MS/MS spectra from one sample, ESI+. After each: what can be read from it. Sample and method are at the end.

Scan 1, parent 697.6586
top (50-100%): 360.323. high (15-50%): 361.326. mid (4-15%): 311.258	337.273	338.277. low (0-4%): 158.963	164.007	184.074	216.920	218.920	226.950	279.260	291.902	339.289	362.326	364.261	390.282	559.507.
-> Composition C44H86N2NaO2+; not identified further. This scan alone may not settle the call. Confidence 0.97. RT = 555 s

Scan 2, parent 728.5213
top (50-100%): 184.072. mid (4-15%): 146.981 [C2H5NaO4P+]	363.288	545.455	669.447 [C35H67NaO8P+]	728.519 [C38H76NNaO8P+ (precursor)]. low (0-4%): 86.095	109.100	124.998	185.076	279.267	364.263	364.292	523.473	524.475	546.455	585.523	670.448.
-> Ion formula probably C38H76NNaO8P+. Confidence 0.87. RT = 575 s

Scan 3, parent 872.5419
top (50-100%): 804.552	805.554. high (15-50%): 146.981 [C2H5NaO4P+]	621.486	622.491	745.479	746.481	806.555	808.582. mid (4-15%): 86.095	200.951	313.274 [C19H37O3+]	599.500	623.496	625.513	747.486	749.510	809.584.
-> Ion formula probably C47H80NNaO10P+. Another ion of the same compound would help confirm this. Confidence 0.67. RT = 566 s

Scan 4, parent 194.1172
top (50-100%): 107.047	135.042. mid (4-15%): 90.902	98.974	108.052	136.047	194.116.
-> Ion formula probably C11H16NO2+. The call may need more than this one scan. Much of the strong signal is not assigned to this ion. RT = 193 s

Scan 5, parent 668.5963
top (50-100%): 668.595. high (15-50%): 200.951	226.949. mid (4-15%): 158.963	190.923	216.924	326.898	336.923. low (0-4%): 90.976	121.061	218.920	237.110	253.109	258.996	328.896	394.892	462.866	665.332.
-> Composition C42H79NNaO3+; not identified further. Another ion of the same compound would help confirm this. RT = 603 s

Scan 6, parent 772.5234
top (50-100%): 184.072. high (15-50%): 120.964	164.007 [C2H8NNaO4P+]	729.483 [C41H71NaO7P+]	772.526 [C43H76NNaO7P+ (precursor)]. mid (4-15%): 146.978	185.074	226.949	385.276 [C28H35N+•]	463.220 [C23H37NaO6P+]	609.524 [C41H69O3+]	631.509 [C39H70NO3P+•]	632.517 [C39H71NO3P+]	727.460	730.487	769.493	769.553	770.499.
-> Ion formula probably C43H76NNaO7P+. Another ion of the same compound would help confirm this. Confidence 0.90. RT = 514 s

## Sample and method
Instrument: maXis
Run type: blank
Method: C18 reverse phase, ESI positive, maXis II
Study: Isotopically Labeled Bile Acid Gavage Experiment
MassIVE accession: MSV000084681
